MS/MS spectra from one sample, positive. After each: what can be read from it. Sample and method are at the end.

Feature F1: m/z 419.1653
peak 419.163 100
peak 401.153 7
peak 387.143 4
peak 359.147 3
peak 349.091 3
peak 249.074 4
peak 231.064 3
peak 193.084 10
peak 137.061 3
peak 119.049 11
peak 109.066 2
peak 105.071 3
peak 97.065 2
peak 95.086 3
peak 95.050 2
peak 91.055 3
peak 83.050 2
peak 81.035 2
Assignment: By mass alone: 137.061 C8H9O2+, 109.066 C7H9O+, 97.065 C6H9O+, 95.086 C7H11+, 95.050 C6H7O+, 91.055 C7H7+, 83.050 C5H7O+. Eluted at 4.5 min.

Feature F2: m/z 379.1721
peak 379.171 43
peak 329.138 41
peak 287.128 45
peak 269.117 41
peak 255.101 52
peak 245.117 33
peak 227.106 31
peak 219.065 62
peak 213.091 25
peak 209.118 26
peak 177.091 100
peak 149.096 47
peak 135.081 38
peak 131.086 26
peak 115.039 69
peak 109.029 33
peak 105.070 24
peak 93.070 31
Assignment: By mass alone: 135.081 C9H11O+, 131.086 C10H11+, 115.039 C5H7O3+, 109.029 C6H5O2+, 105.070 C8H9+, 93.070 C7H9+. Formula candidates: C18H28NaO7+ (89% of fragment height). Eluted at 4.6 min.

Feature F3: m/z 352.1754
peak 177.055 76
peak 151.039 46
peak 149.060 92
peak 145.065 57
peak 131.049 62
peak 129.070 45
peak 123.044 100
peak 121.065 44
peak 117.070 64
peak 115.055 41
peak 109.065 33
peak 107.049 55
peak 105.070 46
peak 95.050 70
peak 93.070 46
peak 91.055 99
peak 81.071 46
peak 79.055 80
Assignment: Formula candidates: C18H26NO6+ (100% of fragment height). If C18H26NO6+: fragment formulas: 177.055 C10H9O3+, 151.039 C8H7O3+, 149.060 C9H9O2+, 145.065 C10H9O+, 131.049 C9H7O+, 129.070 C10H9+, 123.044 C7H7O2+, 121.065 C8H9O+, 117.070 C9H9+, 115.055 C9H7+, 109.065 C7H9O+, 107.049 C7H7O+, 105.070 C8H9+, 95.050 C6H7O+, 93.070 C7H9+, 91.055 C7H7+, 81.071 C6H9+, 79.055 C6H7+. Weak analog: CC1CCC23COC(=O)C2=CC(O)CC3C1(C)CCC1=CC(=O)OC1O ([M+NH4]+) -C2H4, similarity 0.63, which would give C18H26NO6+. Eluted at 4.6 min.

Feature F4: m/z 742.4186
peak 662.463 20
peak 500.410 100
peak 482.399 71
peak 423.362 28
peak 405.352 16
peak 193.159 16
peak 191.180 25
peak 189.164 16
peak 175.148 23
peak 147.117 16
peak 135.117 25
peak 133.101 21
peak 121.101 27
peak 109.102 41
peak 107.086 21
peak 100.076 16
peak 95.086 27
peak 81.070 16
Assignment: Losses from the precursor: SO3 to 662.463. By mass alone: 147.117 C11H15+, 135.117 C10H15+, 133.101 C10H13+, 121.101 C9H13+, 109.102 C8H13+, 107.086 C8H11+, 100.076 C5H10NO+, 95.086 C7H11+, 81.070 C6H9+. Formula candidates: C41H60NO11+ (96% of fragment height). Eluted at 4.6 min.

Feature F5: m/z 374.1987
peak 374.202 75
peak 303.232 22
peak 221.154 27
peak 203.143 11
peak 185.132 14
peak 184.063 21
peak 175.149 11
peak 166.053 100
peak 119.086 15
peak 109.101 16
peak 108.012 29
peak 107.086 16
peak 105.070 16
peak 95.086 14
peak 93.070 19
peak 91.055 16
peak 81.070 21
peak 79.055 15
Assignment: By mass alone: 119.086 C9H11+, 109.101 C8H13+, 107.086 C8H11+, 105.070 C8H9+, 95.086 C7H11+, 93.070 C7H9+, 91.055 C7H7+, 81.070 C6H9+, 79.055 C6H7+. Formula candidates: C21H29ClN3O+ (94% of fragment height). Eluted at 4.7 min.

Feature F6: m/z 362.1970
peak 362.199 100 <C20H28NO5+ precursor>
peak 344.188 11
peak 326.145 14
peak 154.123 6 <C9H16NO+>
peak 139.112 9 <C9H15O+>
peak 138.128 6 <C9H16N+>
peak 129.071 6 <C10H9+>
peak 113.097 7 <C7H13O+>
peak 109.102 17 <C8H13+>
peak 107.086 6 <C8H11+>
peak 105.071 9 <C8H9+>
peak 100.113 6 <C6H14N+>
peak 97.065 6 <C6H9O+>
peak 95.086 22 <C7H11+>
peak 93.071 9 <C7H9+>
peak 91.055 7 <C7H7+>
peak 83.050 7 <C5H7O+>
peak 81.071 11 <C6H9+>
Assignment: Tentative composition C20H28NO5+. Eluted at 4.8 min.

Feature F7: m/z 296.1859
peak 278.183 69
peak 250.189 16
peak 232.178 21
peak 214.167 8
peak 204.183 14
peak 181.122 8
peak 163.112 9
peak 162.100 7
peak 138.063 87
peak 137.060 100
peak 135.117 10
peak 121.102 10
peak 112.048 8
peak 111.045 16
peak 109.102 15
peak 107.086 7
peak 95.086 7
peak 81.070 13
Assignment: Ion formula C16H26NO4+; adduct and structure open. Some main peaks are unassigned, so the spectrum may be mixed. Eluted at 4.9 min.

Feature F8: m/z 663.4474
peak 423.362 80 <C30H47O+>
peak 229.195 34 <C17H25+>
peak 215.179 40 <C16H23+>
peak 189.164 100 <C14H21+>
peak 175.148 42 <C13H19+>
peak 161.133 32 <C12H17+>
peak 159.117 38 <C12H15+>
peak 147.117 44 <C11H15+>
peak 135.117 45 <C10H15+>
peak 133.101 47 <C10H13+>
peak 127.112 35 <C8H15O+>
peak 123.117 39 <C9H15+>
peak 121.101 68 <C9H13+>
peak 119.086 48 <C9H11+>
peak 109.102 87 <C8H13+>
peak 107.086 54 <C8H11+>
peak 95.086 43 <C7H11+>
peak 81.070 28 <C6H9+>
Assignment: Tentative composition C38H63O9+. Eluted at 5.0 min.

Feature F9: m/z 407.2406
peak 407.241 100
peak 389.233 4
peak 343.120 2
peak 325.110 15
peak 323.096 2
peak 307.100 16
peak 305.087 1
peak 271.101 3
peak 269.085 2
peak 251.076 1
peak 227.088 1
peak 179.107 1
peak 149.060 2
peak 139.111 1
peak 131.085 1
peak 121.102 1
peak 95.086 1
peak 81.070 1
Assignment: By mass alone: 131.085 C10H11+, 121.102 C9H13+, 95.086 C7H11+, 81.070 C6H9+. Eluted at 5.1 min.

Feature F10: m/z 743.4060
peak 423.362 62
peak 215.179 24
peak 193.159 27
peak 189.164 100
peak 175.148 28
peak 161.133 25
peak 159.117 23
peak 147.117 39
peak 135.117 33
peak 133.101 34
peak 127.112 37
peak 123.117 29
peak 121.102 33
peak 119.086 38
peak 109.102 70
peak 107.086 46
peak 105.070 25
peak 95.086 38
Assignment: By mass alone: 161.133 C12H17+, 159.117 C12H15+, 147.117 C11H15+, 135.117 C10H15+, 133.101 C10H13+, 127.112 C8H15O+, 123.117 C9H15+, 121.102 C9H13+, 119.086 C9H11+, 109.102 C8H13+, 107.086 C8H11+, 105.070 C8H9+, 95.086 C7H11+. Formula candidates: C47H55N2O6+ (100% of fragment height). Eluted at 5.2 min.

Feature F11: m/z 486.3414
peak 289.253 95 <C20H33O+>
peak 271.242 100
peak 215.179 17
peak 163.149 14 <C12H19+>
peak 151.112 43 <C10H15O+>
peak 149.133 81 <C11H17+>
peak 147.117 31 <C11H15+>
peak 137.133 30 <C10H17+>
peak 135.117 22 <C10H15+>
peak 133.102 16 <C10H13+>
peak 123.117 29 <C9H15+>
peak 121.101 19 <C9H13+>
peak 119.086 81 <C9H11+>
peak 109.101 21 <C8H13+>
peak 107.086 22 <C8H11+>
peak 95.086 46 <C7H11+>
peak 93.071 14 <C7H9+>
peak 81.071 27 <C6H9+>
Assignment: Tentative composition C26H48NO7+. Eluted at 5.2 min.

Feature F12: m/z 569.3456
peak 569.345 84 <C32H50NaO7+ precursor>
peak 551.335 100 <C32H48NaO6+ loss of H2O>
peak 491.313 23 <C30H44NaO4+ loss of C2H6O3>
peak 371.219 5 <C21H32NaO4+>
peak 203.104 8 <C11H16NaO2+>
Assignment: Tentative composition C32H50NaO7+. Eluted at 5.2 min.

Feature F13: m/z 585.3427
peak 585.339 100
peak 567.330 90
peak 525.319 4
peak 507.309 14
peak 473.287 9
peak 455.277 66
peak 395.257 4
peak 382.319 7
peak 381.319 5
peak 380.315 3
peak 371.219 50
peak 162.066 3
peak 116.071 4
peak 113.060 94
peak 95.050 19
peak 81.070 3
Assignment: By mass alone: 113.060 C6H9O2+, 95.050 C6H7O+. Eluted at 5.3 min.

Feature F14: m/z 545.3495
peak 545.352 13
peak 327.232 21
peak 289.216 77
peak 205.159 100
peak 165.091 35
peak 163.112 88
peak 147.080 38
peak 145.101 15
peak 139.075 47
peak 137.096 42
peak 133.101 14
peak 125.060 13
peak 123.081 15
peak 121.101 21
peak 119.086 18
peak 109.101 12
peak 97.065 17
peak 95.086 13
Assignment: By mass alone: 145.101 C11H13+, 137.096 C9H13O+, 133.101 C10H13+, 125.060 C7H9O2+, 123.081 C8H11O+, 121.101 C9H13+, 119.086 C9H11+, 109.101 C8H13+, 97.065 C6H9O+, 95.086 C7H11+. Formula candidates: C32H49O7+ (100% of fragment height). Eluted at 5.3 min.

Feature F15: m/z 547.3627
peak 329.248 60 <C22H33O2+>
peak 311.237 100 <C22H31O+>
peak 293.227 15 <C22H29+>
peak 223.132 16
peak 205.159 18 <C14H21O+>
peak 177.128 12 <C12H17O+>
peak 173.133 19 <C13H17+>
peak 163.112 13 <C11H15O+>
peak 159.117 22 <C12H15+>
peak 159.102 19 <C8H15O3+>
peak 141.091 41 <C8H13O2+>
peak 133.101 12 <C10H13+>
peak 123.081 30 <C8H11O+>
peak 121.102 11 <C9H13+>
peak 119.086 15 <C9H11+>
peak 107.086 11 <C8H11+>
peak 95.086 18 <C7H11+>
peak 85.065 49 <C5H9O+>
Assignment: Tentative composition C32H51O7+. Eluted at 5.3 min.

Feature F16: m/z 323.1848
peak 305.211 16
peak 291.159 8 <C17H23O4+ loss of CH4O>
peak 277.216 4
peak 259.206 4
peak 209.154 4 <C13H21O2+>
peak 137.096 4 <C9H13O+>
peak 137.060 27 <C8H9O2+>
peak 133.101 5 <C10H13+>
peak 121.102 4 <C9H13+>
peak 115.039 100 <C5H7O3+>
peak 111.045 5 <C6H7O2+>
peak 109.102 5 <C8H13+>
peak 109.065 4 <C7H9O+>
peak 107.086 4 <C8H11+>
peak 95.086 6 <C7H11+>
peak 93.071 4
peak 87.045 13 <C4H7O2+>
peak 81.071 8 <C6H9+>
Assignment: C18H27O5+; most likely C18H26O5 as [M+H]+. No structure assigned. Eluted at 5.4 min.

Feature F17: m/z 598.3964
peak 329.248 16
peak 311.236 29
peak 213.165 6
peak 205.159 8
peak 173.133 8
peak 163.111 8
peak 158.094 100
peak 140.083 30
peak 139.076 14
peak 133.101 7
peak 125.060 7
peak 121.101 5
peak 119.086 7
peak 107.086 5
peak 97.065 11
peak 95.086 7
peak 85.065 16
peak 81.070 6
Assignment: By mass alone: 173.133 C13H17+, 133.101 C10H13+, 125.060 C7H9O2+, 121.101 C9H13+, 119.086 C9H11+, 97.065 C6H9O+, 95.086 C7H11+, 85.065 C5H9O+, 81.070 C6H9+. Eluted at 5.6 min.

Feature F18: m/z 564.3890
peak 511.342 100 <C32H47O5+ loss of 2 H2O + NH3>
peak 451.321 8 <C30H43O3+>
peak 433.310 8 <C30H41O2+>
peak 207.138 9 <C13H19O2+>
peak 205.158 7 <C14H21O+>
peak 205.122 17 <C13H17O2+>
peak 189.127 5 <C13H17O+>
peak 187.112 5 <C13H15O+>
peak 163.112 9 <C11H15O+>
peak 159.117 4 <C12H15+>
peak 149.096 8 <C10H13O+>
peak 145.101 5 <C11H13+>
peak 137.096 4 <C9H13O+>
peak 123.081 21 <C8H11O+>
peak 123.044 5 <C7H7O2+>
peak 109.065 13 <C7H9O+>
peak 107.086 4 <C8H11+>
peak 81.071 5 <C6H9+>
Assignment: Tentative composition C32H54NO7+. Eluted at 5.7 min.

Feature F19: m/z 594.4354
peak 513.359 25 <C32H49O5+ loss of C2H11NO2>
peak 495.348 6 <C32H47O4+ loss of C2H13NO3>
peak 329.247 100 <C22H33O2+>
peak 311.237 93 <C22H31O+>
peak 293.227 13 <C22H29+>
peak 245.191 6 <C17H25O+>
peak 205.159 14 <C14H21O+>
peak 203.144 6 <C14H19O+>
peak 191.143 5 <C13H19O+>
peak 177.127 11 <C12H17O+>
peak 173.132 11 <C13H17+>
peak 163.112 5 <C11H15O+>
peak 161.133 5 <C12H17+>
peak 159.117 12 <C12H15+>
peak 145.101 5 <C11H13+>
peak 121.102 5 <C9H13+>
peak 95.086 6 <C7H11+>
peak 85.065 39 <C5H9O+>
Assignment: C34H60NO7+; most likely C34H56O7 as [M+NH4]+. No structure assigned. Eluted at 5.7 min.

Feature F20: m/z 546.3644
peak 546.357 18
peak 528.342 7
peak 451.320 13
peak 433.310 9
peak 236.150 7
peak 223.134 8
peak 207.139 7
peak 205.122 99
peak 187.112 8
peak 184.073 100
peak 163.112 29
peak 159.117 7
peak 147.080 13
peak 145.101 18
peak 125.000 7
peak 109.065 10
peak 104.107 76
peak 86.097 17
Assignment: By mass alone: 159.117 C12H15+, 145.101 C11H13+, 109.065 C7H9O+, 104.107 C5H14NO+, 86.097 C5H12N+. Eluted at 5.8 min.

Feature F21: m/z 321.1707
peak 289.143 22 <C17H21O4+ loss of CH4O>
peak 209.117 93 <C12H17O3+>
peak 207.138 5 <C13H19O2+>
peak 191.107 12 <C12H15O2+>
peak 163.112 17 <C11H15O+>
peak 153.055 4 <C8H9O3+>
peak 149.096 6 <C10H13O+>
peak 145.101 8 <C11H13+>
peak 137.060 4
peak 135.117 6 <C10H15+>
peak 123.044 51 <C7H7O2+>
peak 121.102 22 <C9H13+>
peak 121.065 4 <C8H9O+>
peak 115.039 100 <C5H7O3+>
peak 107.086 6 <C8H11+>
peak 95.050 5 <C6H7O+>
peak 93.070 6 <C7H9+>
peak 87.045 16 <C4H7O2+>
Assignment: Tentative composition C18H25O5+. Eluted at 5.9 min.

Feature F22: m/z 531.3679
peak 329.247 68 <C22H33O2+>
peak 311.237 100 <C22H31O+>
peak 293.226 17 <C22H29+>
peak 205.159 22 <C14H21O+>
peak 187.148 9 <C14H19+>
peak 177.127 13 <C12H17O+>
peak 173.133 21 <C13H17+>
peak 163.112 11 <C11H15O+>
peak 161.133 10 <C12H17+>
peak 159.117 21 <C12H15+>
peak 147.117 9 <C11H15+>
peak 145.101 10 <C11H13+>
peak 133.101 11 <C10H13+>
peak 121.101 10 <C9H13+>
peak 119.086 12 <C9H11+>
peak 107.086 11 <C8H11+>
peak 95.086 10 <C7H11+>
peak 85.065 54 <C5H9O+>
Assignment: Tentative composition C32H51O6+. Eluted at 6.1 min.

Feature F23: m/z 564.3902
peak 329.248 86 <C22H33O2+>
peak 311.237 100 <C22H31O+>
peak 293.227 15 <C22H29+>
peak 223.132 26
peak 205.159 20 <C14H21O+>
peak 205.123 16 <C13H17O2+>
peak 177.127 14 <C12H17O+>
peak 173.133 16 <C13H17+>
peak 163.112 14 <C11H15O+>
peak 159.117 20 <C12H15+>
peak 153.091 14 <C9H13O2+>
peak 145.101 11 <C11H13+>
peak 141.091 21 <C8H13O2+>
peak 123.081 25 <C8H11O+>
peak 107.086 12 <C8H11+>
peak 95.086 18 <C7H11+>
peak 95.050 25 <C6H7O+>
peak 85.065 45 <C5H9O+>
Assignment: Tentative composition C32H54NO7+. Eluted at 6.1 min.

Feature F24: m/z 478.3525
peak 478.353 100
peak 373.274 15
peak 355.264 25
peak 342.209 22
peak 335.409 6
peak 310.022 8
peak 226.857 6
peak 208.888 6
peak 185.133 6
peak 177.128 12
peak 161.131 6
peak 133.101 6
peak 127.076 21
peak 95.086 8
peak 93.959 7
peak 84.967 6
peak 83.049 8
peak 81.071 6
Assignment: By mass alone: 133.101 C10H13+, 127.076 C7H11O2+, 95.086 C7H11+, 83.049 C5H7O+, 81.071 C6H9+. Eluted at 6.1 min.

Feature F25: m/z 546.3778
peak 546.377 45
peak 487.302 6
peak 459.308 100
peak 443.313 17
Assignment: Tentative composition C32H52NO6+. Another ion of the same compound would help confirm this. Eluted at 6.2 min.

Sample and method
Organism or sample type: Stachytarpheta cayennensis
Mass spectrometer: Q Exactive
Sample metadata: material: plant; method: C18 reverse phase, positive mode, Q Exactive; latitude and longitude as deposited: 21.64 N, 158.07 W; extract: methanol-water (4:1)
Dataset: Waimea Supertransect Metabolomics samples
